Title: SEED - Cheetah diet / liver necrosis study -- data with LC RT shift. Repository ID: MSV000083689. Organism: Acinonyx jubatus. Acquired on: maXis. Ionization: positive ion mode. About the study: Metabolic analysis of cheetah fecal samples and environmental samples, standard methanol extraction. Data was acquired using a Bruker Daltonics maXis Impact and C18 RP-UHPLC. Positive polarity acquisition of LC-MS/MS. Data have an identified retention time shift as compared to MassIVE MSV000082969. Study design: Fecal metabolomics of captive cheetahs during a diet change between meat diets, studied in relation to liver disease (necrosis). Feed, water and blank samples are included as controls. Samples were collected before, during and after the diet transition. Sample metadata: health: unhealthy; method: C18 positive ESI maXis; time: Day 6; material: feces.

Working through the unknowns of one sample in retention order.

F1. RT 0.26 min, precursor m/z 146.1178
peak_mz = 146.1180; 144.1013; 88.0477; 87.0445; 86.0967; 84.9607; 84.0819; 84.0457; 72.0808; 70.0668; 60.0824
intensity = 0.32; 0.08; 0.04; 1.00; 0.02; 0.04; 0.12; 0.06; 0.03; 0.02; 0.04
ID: The ion is C7H16NO2+. This scan alone may not settle the call. (p = 0.98).
Assigned peaks: m/z 146.1180 C7H16NO2+ precursor | m/z 87.0445 C4H7O2+ | m/z 84.0819 C5H10N+

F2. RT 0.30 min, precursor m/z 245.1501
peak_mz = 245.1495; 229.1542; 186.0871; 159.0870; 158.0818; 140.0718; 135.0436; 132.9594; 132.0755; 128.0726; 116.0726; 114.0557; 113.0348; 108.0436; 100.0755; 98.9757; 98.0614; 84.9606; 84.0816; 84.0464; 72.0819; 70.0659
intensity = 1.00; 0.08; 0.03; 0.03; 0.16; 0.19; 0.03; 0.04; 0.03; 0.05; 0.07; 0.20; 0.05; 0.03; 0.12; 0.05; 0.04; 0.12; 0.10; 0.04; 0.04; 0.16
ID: Likely formula C11H21N2O4 ([M]+, ion C11H21N2O4+). This scan alone may not settle the call. (p = 0.86).
Ranked candidates for C11H21N2O4 [M]+: C[N+](C)(C)C(CO)C(=O)N1CCCC1C(=O)O (in silico): 0.16 | something else: 0.84
Assigned peaks: m/z 245.1495 C11H21N2O4+ precursor | m/z 158.0818 C7H12NO3+ | m/z 140.0718 C7H10NO2+ | m/z 135.0436 C8H7O2+ | m/z 114.0557 C5H8NO2+ | m/z 113.0348 C4H5N2O2+ | m/z 108.0436 C6H6NO+ | m/z 100.0755 C5H10NO+ | m/z 84.0816 C5H10N+ | m/z 70.0659 C4H8N+

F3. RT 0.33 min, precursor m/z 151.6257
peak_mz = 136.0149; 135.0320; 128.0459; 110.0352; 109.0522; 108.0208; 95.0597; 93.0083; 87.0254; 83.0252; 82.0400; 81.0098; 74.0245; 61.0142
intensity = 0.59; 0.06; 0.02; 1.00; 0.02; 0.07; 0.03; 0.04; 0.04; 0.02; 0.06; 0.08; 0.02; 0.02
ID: Unassigned.

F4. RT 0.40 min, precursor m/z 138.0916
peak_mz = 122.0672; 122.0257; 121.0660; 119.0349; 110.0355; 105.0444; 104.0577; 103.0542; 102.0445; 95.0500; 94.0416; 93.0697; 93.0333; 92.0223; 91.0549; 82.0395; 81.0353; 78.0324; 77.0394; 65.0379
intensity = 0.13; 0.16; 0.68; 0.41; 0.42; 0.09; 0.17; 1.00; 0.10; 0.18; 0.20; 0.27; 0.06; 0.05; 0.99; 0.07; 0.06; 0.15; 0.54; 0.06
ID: The ion is C8H12NO+. This scan alone may not settle the call. (p = 0.98).
Assigned peaks: m/z 103.0542 C8H7+ | m/z 95.0500 C6H7O+ | m/z 94.0416 C6H6O+• | m/z 93.0697 C7H9+ | m/z 93.0333 C6H5O+ | m/z 91.0549 C7H7+ | m/z 77.0394 C6H5+ | m/z 65.0379 C5H5+

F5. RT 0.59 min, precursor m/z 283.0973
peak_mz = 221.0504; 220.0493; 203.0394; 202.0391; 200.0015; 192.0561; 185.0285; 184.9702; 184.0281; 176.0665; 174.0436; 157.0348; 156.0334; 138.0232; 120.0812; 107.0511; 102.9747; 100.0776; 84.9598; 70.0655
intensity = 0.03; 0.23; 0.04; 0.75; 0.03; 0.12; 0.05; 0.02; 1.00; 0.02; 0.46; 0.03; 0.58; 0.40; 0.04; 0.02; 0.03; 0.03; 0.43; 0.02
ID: Likely calcium adduct ion: CaC11H19N2O4+. (p = 0.78)

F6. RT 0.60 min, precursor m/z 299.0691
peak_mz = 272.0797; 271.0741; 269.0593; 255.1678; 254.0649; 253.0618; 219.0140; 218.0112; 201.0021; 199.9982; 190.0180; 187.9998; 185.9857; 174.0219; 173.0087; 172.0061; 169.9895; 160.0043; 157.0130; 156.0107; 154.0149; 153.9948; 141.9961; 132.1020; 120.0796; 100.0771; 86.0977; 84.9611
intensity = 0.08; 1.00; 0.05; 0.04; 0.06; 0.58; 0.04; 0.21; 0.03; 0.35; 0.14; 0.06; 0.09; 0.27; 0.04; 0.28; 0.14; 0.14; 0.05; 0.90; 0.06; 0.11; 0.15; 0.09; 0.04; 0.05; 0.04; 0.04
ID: Likely iron adduct ion: FeC11H19N2O4+. (p = 0.75)

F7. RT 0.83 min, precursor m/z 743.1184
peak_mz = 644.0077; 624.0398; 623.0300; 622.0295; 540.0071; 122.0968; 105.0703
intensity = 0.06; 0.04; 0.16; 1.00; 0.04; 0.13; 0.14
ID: Small ions: 122.0968 C8H12N+, 105.0703 C8H9+.

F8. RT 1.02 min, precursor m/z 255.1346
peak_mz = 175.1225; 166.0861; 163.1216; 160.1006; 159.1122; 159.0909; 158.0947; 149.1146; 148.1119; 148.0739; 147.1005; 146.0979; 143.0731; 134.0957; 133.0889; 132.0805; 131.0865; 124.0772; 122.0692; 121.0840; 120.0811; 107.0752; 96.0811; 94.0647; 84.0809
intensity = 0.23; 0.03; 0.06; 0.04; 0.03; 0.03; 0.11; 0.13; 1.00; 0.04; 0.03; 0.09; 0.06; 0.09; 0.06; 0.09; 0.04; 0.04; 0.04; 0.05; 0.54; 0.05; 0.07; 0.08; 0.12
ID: Likely formula C12H18N2O4 ([M+H]+, ion C12H19N2O4+). (p = 0.90).
Ranked candidates for C12H18N2O4 [M+H]+: pyrraline, NC(CCCCn1c(C=O)ccc1CO)C(=O)O: 0.30 | something else: 0.70
Assigned peaks: m/z 175.1225 C11H15N2+ | m/z 148.1119 C10H14N+ | m/z 134.0957 C9H12N+ | m/z 132.0805 C9H10N+ | m/z 120.0811 C8H10N+ | m/z 96.0811 C6H10N+ | m/z 94.0647 C6H8N+ | m/z 84.0809 C5H10N+

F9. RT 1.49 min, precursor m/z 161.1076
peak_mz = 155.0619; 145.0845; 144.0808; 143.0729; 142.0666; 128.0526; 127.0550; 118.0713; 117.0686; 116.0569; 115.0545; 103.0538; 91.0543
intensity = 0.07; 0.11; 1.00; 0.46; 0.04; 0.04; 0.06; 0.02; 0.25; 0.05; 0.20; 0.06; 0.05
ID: Likely Tryptamine, NCCc1c[nH]c2ccccc12 (C10H12N2, [M+H]+). Likely class: Indoles and derivatives. (p = 0.83).
Ranked candidates for C10H12N2 [M+H]+: Tryptamine, NCCc1c[nH]c2ccccc12: 0.83 | something else: 0.17
Assigned peaks: m/z 144.0808 C10H10N+ | m/z 143.0729 C10H9N+• | m/z 115.0545 C9H7+ | m/z 103.0538 C8H7+ | m/z 91.0543 C7H7+

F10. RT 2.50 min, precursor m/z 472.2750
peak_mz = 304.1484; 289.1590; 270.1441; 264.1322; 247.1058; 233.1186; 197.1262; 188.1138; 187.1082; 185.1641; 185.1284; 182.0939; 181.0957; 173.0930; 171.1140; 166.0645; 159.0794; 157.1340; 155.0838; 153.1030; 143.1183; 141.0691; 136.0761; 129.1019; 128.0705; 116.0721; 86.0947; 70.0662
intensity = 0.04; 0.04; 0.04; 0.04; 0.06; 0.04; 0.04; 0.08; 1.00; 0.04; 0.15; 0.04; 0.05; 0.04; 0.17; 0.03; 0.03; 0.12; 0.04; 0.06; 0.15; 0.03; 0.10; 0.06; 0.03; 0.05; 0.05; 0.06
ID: Likely formula C21H37N5O7 ([M+H]+, ion C21H38N5O7+). Likely class: Polypeptides. (p = 0.90).
Ranked candidates for C21H37N5O7 [M+H]+: CC(C)CC(N)C(=O)NC(C)C(=O)NC(C(=O)N1CCCC1C(=O)NC(C)C(=O)O)C(C)O (in silico): 0.08 | CCC(C)C(N)C(=O)NC(C)C(=O)NC(C(=O)N1CCCC1C(=O)NC(C)C(=O)O)C(C)O (in silico): 0.03 | something else: 0.89
Assigned peaks: m/z 270.1441 C12H20N3O4+ | m/z 233.1186 C14H17O3+ | m/z 187.1082 C8H15N2O3+ | m/z 185.1284 C9H17N2O2+ | m/z 171.1140 C8H15N2O2+ | m/z 157.1340 C8H17N2O+ | m/z 153.1030 C8H13N2O+ | m/z 143.1183 C7H15N2O+ | m/z 136.0761 C8H10NO+ | m/z 129.1019 C6H13N2O+

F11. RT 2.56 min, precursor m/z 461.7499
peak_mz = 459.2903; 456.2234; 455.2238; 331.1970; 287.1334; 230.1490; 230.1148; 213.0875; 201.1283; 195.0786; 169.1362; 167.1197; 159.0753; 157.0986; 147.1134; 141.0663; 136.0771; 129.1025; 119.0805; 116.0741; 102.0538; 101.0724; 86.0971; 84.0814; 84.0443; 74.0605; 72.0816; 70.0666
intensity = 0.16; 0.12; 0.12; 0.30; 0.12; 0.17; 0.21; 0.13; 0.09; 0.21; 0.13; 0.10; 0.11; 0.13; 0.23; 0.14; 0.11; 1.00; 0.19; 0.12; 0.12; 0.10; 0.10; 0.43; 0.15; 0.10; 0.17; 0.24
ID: Small ions: 147.1134 C6H15N2O2+, 141.0663 C6H9N2O2+, 129.1025 C6H13N2O+, 86.0971 C5H12N+, 84.0814 C5H10N+, 84.0443 C4H6NO+, 74.0605 C3H8NO+.

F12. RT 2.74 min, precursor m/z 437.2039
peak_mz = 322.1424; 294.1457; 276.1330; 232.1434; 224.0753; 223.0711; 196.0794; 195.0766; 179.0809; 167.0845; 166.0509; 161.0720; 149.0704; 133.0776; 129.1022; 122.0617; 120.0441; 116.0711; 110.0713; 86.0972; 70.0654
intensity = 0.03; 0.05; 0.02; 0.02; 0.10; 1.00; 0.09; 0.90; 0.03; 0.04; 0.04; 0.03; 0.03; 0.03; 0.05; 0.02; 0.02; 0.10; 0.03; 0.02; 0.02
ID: Best ion formula, uncertain: C20H29N4O7+. (p = 0.58).
Assigned peaks: m/z 294.1457 C14H20N3O4+ | m/z 223.0711 C10H11N2O4+ | m/z 195.0766 C9H11N2O3+ | m/z 129.1022 C6H13N2O+ | m/z 116.0711 C5H10NO2+

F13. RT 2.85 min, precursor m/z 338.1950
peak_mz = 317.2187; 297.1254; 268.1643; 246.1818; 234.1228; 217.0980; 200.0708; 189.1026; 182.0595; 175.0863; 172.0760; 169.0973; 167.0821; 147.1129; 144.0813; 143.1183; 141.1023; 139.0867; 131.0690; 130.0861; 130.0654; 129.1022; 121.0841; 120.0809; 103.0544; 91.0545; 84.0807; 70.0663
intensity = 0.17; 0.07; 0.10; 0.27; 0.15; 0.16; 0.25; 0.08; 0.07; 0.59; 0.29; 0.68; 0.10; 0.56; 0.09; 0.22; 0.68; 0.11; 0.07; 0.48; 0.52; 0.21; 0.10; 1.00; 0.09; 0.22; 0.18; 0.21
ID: Small ions: 147.1129 C6H15N2O2+, 144.0813 C10H10N+, 143.1183 C7H15N2O+, 141.1023 C7H13N2O+, 139.0867 C7H11N2O+, 130.0654 C9H8N+, 129.1022 C6H13N2O+, 120.0809 C8H10N+, 103.0544 C8H7+, 91.0545 C7H7+, 84.0807 C5H10N+.

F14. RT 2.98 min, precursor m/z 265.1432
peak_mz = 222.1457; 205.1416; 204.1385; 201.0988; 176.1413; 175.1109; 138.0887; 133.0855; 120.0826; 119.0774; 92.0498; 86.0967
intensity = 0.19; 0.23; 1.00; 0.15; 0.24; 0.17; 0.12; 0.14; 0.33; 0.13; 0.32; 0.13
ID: Small ions: 92.0498 C6H6N+, 86.0967 C5H12N+.

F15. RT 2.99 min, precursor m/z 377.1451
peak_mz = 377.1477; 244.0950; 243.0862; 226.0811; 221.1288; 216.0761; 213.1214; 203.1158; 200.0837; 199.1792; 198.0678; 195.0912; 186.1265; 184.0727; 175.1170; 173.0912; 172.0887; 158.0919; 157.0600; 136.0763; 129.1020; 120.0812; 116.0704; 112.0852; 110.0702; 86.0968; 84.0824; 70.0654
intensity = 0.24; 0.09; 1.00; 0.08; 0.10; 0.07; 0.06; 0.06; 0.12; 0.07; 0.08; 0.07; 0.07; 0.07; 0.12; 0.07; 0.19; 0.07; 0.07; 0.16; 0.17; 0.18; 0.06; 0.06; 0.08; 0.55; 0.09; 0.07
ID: [M+H]+ of C17H20N4O6; best candidate, uncertain: Riboflavin, Cc1cc2nc3c(=O)[nH]c(=O)nc-3n(CC(O)C(O)C(O)CO)c2cc1C. Likely class: Pteridines and derivatives. (p = 0.68).
Ranked candidates for C17H20N4O6 [M+H]+: Riboflavin, Cc1cc2nc3c(=O)[nH]c(=O)nc-3n(CC(O)C(O)C(O)CO)c2cc1C: 0.68 | Cc1cc2nc3[nH]c(=O)n(CC(O)C(O)C(O)CO)c(=O)c3nc2cc1C: 0.08 | Cc1cc2nc(-c3nnco3)c(=O)n(CC(O)C(O)C(O)CO)c2cc1C: 0.06 | Cc1cc2nc3c(=O)[nH]c(=O)[nH]c3nc2cc1CCC(O)C(O)C(O)CO: 0.04 | something else: 0.14
Assigned peaks: m/z 377.1477 C17H21N4O6+ precursor | m/z 243.0862 C11H15O6+ | m/z 221.1288 C12H17N2O2+ | m/z 216.0761 C11H10N3O2+ | m/z 200.0837 C13H12O2+• | m/z 195.0912 C13H11N2+ | m/z 184.0727 C7H10N3O3+ | m/z 172.0887 C12H12O+• | m/z 158.0919 C6H12N3O2+ | m/z 157.0600 C6H9N2O3+ | m/z 136.0763 C8H10NO+ | m/z 129.1020 C6H13N2O+ | m/z 120.0812 C8H10N+ | m/z 116.0704 C5H10NO2+ | m/z 86.0968 C5H12N+ | m/z 70.0654 C4H8N+
